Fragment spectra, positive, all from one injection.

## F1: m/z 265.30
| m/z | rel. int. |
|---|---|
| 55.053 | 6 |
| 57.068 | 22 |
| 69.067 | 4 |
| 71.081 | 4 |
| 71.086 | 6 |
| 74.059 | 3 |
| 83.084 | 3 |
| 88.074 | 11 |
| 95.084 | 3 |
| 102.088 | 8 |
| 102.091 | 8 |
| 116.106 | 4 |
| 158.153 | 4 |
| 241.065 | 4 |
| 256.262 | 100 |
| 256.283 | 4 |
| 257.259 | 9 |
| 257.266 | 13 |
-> No confident match or formula. Elutes at 23.2 min.

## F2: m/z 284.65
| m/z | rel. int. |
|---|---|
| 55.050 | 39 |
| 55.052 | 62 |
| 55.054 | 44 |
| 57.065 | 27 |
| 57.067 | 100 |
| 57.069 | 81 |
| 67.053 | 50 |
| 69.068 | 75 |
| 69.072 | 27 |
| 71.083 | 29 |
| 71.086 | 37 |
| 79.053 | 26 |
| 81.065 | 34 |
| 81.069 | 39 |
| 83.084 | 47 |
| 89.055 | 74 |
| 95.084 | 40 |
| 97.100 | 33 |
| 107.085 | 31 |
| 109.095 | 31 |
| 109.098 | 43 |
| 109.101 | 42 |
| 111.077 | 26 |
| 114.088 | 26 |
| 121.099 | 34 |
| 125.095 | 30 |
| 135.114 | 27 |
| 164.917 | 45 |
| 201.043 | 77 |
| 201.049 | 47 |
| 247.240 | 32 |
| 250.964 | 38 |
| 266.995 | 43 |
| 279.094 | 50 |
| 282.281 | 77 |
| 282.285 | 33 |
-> Small ions: 71.086 C5H11+, 55.054 C4H7+. Elutes at 23.2 min.

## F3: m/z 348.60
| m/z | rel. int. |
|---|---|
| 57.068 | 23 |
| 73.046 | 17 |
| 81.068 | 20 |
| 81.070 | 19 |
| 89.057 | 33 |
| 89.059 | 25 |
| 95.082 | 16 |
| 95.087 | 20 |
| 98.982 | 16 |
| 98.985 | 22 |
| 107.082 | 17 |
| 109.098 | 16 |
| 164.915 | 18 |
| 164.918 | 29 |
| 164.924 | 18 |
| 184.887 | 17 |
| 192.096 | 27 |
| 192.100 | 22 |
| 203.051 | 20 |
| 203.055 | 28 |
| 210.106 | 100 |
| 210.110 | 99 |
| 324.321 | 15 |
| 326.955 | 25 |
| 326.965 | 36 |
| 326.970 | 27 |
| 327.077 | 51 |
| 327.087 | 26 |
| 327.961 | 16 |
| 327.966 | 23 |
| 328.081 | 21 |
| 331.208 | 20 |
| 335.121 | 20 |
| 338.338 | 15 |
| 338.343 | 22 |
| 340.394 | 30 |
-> Small ions: 89.059 C4H9O2+. Possible markers: 89.059 (polyethylene glycol unit). Elutes at 23.2 min.

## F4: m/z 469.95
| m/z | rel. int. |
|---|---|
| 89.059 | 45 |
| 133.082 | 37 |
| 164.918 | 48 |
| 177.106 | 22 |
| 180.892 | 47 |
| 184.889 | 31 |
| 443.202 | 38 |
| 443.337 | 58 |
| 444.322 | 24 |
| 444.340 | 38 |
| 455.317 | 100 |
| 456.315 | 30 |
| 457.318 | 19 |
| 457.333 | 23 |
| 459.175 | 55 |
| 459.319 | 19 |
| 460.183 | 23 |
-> Small ions: 89.059 C4H9O2+. Possible markers: 89.059 (polyethylene glycol unit). Elutes at 23.2 min.

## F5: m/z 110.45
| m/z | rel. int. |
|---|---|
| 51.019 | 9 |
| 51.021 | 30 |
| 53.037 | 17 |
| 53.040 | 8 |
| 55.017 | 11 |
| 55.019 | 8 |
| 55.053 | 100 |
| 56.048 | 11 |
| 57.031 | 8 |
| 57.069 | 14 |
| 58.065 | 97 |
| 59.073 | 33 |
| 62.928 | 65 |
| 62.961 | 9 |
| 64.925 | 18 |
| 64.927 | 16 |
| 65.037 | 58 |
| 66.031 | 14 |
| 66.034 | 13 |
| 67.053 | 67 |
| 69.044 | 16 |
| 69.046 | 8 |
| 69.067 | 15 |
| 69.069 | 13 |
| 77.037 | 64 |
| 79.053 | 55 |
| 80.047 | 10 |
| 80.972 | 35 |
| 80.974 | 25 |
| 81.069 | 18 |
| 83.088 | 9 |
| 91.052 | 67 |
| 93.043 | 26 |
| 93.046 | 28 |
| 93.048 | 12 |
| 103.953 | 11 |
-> Unknown. Elutes at 23.2 min.

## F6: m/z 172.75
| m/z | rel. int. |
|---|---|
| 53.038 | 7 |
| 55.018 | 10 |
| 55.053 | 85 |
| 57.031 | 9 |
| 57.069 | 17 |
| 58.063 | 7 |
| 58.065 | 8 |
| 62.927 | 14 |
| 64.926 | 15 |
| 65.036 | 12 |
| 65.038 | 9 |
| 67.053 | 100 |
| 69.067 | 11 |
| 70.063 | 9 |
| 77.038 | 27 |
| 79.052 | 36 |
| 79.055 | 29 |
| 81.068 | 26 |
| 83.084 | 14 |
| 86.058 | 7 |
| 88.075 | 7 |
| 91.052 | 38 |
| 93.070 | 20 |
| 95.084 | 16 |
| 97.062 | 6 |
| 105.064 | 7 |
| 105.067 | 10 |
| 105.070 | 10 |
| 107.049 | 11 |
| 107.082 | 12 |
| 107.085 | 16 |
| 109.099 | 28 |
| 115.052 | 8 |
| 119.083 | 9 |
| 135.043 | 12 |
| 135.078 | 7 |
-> No annotation. Elutes at 23.2 min.

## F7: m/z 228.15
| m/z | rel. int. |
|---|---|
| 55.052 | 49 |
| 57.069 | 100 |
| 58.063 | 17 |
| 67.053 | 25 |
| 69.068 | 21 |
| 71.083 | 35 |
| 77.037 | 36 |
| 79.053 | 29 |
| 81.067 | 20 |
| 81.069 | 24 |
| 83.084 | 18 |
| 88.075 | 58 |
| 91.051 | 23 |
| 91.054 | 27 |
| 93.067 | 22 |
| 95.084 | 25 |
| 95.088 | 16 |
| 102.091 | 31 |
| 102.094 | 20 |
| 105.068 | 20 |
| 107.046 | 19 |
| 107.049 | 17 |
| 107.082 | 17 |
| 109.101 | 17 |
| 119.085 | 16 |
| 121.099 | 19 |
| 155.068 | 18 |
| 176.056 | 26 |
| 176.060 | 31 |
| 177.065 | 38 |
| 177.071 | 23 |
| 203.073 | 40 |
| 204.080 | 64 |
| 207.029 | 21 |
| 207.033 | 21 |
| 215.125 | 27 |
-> Small ions: 109.101 C8H13+. Elutes at 23.2 min.

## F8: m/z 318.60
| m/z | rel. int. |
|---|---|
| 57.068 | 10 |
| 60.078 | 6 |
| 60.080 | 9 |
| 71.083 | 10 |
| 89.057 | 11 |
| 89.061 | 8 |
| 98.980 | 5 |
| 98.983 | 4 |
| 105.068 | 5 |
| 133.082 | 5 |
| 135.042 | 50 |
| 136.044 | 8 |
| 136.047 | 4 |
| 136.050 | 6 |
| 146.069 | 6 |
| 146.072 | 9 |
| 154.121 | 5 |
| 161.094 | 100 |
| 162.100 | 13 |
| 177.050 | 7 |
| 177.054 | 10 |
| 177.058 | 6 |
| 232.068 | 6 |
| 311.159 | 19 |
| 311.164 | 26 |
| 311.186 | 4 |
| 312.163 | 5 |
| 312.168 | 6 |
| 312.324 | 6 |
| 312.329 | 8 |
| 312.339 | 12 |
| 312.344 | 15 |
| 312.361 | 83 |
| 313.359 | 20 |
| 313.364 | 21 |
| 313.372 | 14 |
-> Small ions: 60.080 C3H10N+. Elutes at 23.2 min.

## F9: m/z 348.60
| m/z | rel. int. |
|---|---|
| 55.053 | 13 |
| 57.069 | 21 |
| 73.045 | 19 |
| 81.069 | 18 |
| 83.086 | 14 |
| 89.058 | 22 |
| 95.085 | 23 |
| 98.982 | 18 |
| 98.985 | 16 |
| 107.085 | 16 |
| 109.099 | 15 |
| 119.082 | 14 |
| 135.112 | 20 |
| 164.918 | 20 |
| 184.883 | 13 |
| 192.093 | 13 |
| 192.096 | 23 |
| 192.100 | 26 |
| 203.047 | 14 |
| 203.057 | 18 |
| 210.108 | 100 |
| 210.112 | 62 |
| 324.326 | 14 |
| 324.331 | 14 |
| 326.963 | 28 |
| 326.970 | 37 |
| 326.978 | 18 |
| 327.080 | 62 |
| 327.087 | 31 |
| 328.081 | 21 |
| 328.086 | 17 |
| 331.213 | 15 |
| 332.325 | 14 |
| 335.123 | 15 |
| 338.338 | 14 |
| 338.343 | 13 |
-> Small ions: 119.082 C4H11N2O2+, 107.085 C8H11+, 95.085 C7H11+. Elutes at 23.2 min.

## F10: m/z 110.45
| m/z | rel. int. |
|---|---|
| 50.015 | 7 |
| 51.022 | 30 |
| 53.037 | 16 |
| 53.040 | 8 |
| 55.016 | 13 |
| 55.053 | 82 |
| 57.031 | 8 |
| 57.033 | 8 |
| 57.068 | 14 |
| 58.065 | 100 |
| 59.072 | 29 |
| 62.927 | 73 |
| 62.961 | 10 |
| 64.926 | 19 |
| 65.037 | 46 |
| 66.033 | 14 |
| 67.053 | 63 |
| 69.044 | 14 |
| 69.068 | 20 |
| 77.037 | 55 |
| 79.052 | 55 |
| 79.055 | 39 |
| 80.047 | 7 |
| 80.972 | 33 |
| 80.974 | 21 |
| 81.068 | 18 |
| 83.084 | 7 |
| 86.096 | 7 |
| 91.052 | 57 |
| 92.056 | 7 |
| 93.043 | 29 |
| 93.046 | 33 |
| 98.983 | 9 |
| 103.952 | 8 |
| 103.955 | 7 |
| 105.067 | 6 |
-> Not annotated. Elutes at 23.2 min.

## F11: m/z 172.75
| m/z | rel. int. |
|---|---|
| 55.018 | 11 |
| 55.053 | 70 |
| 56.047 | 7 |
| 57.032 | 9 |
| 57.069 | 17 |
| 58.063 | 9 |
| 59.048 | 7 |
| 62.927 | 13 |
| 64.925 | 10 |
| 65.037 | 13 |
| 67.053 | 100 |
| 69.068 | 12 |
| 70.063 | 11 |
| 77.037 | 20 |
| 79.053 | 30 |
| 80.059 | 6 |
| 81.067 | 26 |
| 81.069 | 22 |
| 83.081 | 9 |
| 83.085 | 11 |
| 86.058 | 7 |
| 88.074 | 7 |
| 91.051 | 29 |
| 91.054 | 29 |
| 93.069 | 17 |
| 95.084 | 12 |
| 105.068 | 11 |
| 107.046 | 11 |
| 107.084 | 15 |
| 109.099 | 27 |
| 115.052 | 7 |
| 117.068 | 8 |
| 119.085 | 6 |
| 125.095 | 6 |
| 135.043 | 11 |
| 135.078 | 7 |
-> No confident match or formula. Elutes at 23.2 min.

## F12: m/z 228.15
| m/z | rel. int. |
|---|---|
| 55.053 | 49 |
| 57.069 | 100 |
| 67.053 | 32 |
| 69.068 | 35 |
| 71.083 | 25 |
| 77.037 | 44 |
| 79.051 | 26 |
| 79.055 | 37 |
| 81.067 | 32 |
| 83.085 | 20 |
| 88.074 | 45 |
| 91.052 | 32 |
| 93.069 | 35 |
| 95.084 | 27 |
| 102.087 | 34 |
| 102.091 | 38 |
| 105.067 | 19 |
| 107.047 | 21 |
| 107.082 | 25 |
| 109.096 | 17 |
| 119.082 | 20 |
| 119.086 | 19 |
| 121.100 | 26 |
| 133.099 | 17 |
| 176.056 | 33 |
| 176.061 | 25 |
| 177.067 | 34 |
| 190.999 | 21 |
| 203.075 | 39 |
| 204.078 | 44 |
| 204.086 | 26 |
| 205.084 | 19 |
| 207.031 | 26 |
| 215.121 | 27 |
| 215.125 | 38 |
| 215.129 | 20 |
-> Small ions: 79.055 C6H7+. Elutes at 23.2 min.

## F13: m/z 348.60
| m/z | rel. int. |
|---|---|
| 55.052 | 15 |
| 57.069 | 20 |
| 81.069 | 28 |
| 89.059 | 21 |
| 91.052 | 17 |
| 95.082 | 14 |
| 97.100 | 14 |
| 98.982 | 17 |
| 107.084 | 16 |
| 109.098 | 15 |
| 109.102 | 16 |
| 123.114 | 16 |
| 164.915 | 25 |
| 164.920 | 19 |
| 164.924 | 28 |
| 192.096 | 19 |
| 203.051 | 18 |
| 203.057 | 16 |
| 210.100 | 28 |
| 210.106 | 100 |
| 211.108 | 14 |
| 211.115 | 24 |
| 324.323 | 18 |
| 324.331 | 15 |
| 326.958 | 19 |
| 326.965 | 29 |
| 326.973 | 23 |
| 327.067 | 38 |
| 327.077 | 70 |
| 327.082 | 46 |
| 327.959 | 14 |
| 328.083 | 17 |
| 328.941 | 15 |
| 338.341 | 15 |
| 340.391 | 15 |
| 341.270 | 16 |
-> Small ions: 89.059 C4H9O2+. Possible markers: 89.059 (polyethylene glycol unit). Elutes at 23.2 min.

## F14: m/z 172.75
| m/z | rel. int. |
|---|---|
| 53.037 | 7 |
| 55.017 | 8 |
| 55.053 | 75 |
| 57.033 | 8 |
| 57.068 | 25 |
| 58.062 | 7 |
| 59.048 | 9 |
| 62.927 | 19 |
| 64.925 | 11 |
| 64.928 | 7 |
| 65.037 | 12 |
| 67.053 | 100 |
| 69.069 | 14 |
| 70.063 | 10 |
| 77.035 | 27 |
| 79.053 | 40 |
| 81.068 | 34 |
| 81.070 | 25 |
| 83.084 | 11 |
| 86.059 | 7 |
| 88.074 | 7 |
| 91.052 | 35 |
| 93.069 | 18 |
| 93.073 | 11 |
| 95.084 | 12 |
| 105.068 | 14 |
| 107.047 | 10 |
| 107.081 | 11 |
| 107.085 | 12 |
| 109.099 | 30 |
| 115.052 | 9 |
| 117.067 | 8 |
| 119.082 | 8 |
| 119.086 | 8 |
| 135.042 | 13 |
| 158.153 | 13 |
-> Unknown. Elutes at 23.2 min.

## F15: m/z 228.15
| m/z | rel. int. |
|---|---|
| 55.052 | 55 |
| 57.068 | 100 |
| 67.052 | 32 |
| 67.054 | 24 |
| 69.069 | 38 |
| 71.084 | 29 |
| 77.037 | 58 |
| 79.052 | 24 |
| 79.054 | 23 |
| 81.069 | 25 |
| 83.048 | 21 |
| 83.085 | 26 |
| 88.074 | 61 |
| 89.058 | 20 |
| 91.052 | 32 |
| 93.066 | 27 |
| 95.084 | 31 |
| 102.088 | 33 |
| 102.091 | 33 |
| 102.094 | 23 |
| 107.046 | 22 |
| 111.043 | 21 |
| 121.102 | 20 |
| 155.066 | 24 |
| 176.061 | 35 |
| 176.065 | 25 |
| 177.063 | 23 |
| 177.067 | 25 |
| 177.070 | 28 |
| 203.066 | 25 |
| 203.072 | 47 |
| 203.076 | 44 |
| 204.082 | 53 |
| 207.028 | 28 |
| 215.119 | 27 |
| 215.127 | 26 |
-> Small ions: 121.102 C9H13+, 79.054 C6H7+, 67.054 C5H7+. Elutes at 23.2 min.

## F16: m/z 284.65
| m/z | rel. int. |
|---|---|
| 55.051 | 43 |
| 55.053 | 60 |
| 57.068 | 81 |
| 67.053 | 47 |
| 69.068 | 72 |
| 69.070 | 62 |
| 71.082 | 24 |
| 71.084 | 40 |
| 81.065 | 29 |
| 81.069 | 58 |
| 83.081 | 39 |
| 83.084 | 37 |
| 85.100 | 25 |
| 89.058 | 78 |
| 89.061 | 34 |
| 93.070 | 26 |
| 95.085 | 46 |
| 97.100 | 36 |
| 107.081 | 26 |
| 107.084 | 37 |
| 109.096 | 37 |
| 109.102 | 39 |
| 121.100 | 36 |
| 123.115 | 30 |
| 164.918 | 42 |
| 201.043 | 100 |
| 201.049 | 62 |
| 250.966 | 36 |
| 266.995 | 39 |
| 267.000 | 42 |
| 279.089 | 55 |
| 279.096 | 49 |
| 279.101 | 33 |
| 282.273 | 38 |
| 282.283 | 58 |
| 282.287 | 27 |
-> Small ions: 69.070 C5H9+. Elutes at 23.2 min.

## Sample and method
Organism listed for the study: Water
Method: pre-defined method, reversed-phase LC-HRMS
Material: drinking water passive sampler extract
Accession: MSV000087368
